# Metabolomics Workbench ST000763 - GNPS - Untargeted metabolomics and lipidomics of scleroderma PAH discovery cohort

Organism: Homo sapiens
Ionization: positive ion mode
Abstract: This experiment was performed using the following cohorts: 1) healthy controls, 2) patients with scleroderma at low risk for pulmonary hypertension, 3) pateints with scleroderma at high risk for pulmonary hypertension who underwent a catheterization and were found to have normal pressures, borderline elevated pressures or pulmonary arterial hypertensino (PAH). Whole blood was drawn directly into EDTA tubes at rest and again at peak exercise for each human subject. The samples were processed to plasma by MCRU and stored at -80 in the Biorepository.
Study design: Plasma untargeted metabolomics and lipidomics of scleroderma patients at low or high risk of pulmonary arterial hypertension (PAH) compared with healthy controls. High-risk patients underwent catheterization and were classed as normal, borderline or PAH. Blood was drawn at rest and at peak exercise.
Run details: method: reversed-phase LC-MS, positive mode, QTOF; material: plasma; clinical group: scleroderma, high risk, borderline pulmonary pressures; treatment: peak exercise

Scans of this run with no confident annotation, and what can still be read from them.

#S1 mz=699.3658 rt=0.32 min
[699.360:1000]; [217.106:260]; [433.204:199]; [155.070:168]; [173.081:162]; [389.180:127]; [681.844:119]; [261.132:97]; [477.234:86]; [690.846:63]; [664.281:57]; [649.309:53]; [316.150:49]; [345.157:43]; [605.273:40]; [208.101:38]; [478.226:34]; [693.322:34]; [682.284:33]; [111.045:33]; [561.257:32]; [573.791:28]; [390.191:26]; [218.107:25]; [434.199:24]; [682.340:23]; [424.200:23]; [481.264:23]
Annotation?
Fragments with one fitting formula: 111.045 C6H7O2+. Candidate ion formulas, none certain: C29H55N4O15+, score 0.09. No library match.

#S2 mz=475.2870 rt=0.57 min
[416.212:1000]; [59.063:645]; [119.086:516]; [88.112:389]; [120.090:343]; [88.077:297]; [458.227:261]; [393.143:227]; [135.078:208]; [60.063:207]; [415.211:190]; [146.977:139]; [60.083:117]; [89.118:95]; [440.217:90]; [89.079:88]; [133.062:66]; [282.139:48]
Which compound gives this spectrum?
Fragments with one fitting formula: 119.086 C9H11+, 88.112 C5H14N+. Formula: undetermined. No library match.

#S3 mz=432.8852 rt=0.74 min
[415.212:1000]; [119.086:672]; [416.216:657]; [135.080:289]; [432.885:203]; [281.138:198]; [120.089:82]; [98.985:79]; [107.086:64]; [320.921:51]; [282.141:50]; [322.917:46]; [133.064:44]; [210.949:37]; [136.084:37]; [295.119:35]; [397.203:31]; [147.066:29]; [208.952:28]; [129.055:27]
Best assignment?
Fragments with one fitting formula: 119.086 C9H11+, 107.086 C8H11+. Formula: undetermined. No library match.

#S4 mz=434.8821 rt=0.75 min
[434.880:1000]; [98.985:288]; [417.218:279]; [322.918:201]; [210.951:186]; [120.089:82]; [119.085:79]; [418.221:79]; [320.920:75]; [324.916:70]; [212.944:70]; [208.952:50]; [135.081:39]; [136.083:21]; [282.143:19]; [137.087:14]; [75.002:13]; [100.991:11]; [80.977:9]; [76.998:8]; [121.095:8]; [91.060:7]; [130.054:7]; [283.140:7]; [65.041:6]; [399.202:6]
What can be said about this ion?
Fragments with one fitting formula: 135.081 C9H11O+, 119.085 C9H11+. Formula: undetermined. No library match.

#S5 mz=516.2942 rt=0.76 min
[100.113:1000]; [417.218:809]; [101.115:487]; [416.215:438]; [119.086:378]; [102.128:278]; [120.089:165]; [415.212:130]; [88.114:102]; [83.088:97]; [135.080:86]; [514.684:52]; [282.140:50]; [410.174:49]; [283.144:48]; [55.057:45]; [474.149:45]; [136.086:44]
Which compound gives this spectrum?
Fragments with one fitting formula: 119.086 C9H11+, 102.128 C6H16N+, 100.113 C6H14N+. Formula: undetermined. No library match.

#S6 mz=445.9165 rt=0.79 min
[428.892:1000] (C9H16Cl6O4P+ (NH3 lost)); [318.922:361]; [208.953:255] (C3H8Cl2O4P+); [98.985:188]; [445.921:100] (precursor)
Identity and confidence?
[M+NH4]+ of C9H15Cl6O4P, probably Tris(1,3-dichloro-2-propyl) phosphate, O=P(OC(CCl)CCl)(OC(CCl)CCl)OC(CCl)CCl. Class: Organic phosphoric acids and derivatives. (p = 0.74).
Ranked candidates for C9H15Cl6O4P [M+NH4]+: Tris(1,3-dichloro-2-propyl) phosphate, O=P(OC(CCl)CCl)(OC(CCl)CCl)OC(CCl)CCl 0.74; tris(2,3-dichloropropyl) phosphate, O=P(OCC(Cl)CCl)(OCC(Cl)CCl)OCC(Cl)CCl 0.07; something else 0.19

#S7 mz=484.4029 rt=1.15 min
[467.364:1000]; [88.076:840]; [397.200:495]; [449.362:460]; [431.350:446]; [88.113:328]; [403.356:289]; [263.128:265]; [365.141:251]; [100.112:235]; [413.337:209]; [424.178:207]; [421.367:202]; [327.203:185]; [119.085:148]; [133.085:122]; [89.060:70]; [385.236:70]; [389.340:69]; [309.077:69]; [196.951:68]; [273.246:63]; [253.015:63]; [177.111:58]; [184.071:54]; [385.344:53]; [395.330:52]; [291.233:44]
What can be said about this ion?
Fragments with one fitting formula: 119.085 C9H11+, 100.112 C6H14N+, 89.060 C4H9O2+, 88.113 C5H14N+, 88.076 C4H10NO+. Formula: undetermined. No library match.

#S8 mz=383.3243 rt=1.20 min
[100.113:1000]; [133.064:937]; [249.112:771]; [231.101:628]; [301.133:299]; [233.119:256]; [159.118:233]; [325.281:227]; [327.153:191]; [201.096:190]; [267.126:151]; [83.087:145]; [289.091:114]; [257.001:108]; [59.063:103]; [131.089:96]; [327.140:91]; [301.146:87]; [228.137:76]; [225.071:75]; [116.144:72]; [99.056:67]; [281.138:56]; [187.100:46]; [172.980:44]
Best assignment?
Fragments with one fitting formula: 116.144 C7H18N+, 100.113 C6H14N+, 99.056 C4H7N2O+. Formula: undetermined. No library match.

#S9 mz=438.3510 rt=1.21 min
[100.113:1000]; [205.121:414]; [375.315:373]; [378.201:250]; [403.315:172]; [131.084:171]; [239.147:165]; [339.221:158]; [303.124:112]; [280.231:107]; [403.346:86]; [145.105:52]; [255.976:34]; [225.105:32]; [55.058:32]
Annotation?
Mass differences fit H2O + NH3 to 403.315. Fragments with one fitting formula: 100.113 C6H14N+. Formula: undetermined. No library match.

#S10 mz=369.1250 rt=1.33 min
[327.078:1000] (C18H16O4P+ (C3H6 lost)); [369.125:529] (precursor); [215.029:83]; [251.053:80]; [152.059:68]; [91.056:64]; [119.085:58] (C9H11+); [233.037:37]; [153.070:33]; [135.083:28]
Which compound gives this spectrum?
Tentatively diphenyl (4-propan-2-ylphenyl) phosphate, CC(C)c1ccc(OP(=O)(Oc2ccccc2)Oc2ccccc2)cc1 or a related isomer (C21H21O4P, [M+H]+). Class: Organic phosphoric acids and derivatives. (p = 0.50).
Ranked candidates for C21H21O4P [M+H]+: 2-Isopropylphenyl diphenyl phosphate, CC(C)c1ccccc1OP(=O)(Oc1ccccc1)Oc1ccccc1 0.30; diphenyl (4-propan-2-ylphenyl) phosphate, CC(C)c1ccc(OP(=O)(Oc2ccccc2)Oc2ccccc2)cc1 0.19; diphenyl (3-propan-2-ylphenyl) phosphate, CC(C)c1cccc(OP(=O)(Oc2ccccc2)Oc2ccccc2)c1 0.03; something else 0.48

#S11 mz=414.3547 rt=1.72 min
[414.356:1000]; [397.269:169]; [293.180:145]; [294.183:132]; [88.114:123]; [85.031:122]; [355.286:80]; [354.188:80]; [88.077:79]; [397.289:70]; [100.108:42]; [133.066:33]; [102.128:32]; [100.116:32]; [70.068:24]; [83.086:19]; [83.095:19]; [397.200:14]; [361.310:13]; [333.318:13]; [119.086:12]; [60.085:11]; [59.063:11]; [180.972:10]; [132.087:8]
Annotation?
Fragments with one fitting formula: 119.086 C9H11+, 102.128 C6H16N+, 83.086 C6H11+. Formula: undetermined. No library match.

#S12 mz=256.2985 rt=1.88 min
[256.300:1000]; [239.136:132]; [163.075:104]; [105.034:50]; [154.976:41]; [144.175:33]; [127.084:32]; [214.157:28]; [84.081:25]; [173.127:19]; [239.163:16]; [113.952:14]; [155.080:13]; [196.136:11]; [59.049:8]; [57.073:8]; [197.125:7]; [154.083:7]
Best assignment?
Fragments with one fitting formula: 144.175 C9H22N+. Formula: undetermined. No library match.

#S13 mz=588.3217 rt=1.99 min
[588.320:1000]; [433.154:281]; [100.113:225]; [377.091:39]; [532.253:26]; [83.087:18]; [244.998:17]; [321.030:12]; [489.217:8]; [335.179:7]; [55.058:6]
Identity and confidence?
Fragments with one fitting formula: 100.113 C6H14N+. Candidate ion formulas, none certain: C29H52NO7P2+, score 0.09. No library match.

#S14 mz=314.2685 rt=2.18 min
[268.263:1000] (C17H34NO+ (CH2O2 lost)); [314.271:499] (precursor); [296.196:229]; [147.119:100]; [119.086:78] (C9H11+); [206.086:77]; [149.024:72]; [150.027:58]; [91.055:57] (C7H7+); [72.048:45]; [297.189:38]; [92.058:35]; [185.100:30]; [270.315:24]
What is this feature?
C18H36NO3+; most likely C18H35NO3 as [M+H]+. No structure assigned. (p = 0.81)

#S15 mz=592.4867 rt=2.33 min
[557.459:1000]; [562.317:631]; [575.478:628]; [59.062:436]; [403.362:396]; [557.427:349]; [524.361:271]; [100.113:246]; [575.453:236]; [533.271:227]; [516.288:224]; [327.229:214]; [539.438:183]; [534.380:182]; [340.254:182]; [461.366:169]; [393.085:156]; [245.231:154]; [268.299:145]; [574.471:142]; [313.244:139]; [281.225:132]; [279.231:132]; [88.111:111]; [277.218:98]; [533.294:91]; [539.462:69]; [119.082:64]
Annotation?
Fragments with one fitting formula: 119.082 C4H11N2O2+, 100.113 C6H14N+. Formula: undetermined. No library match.
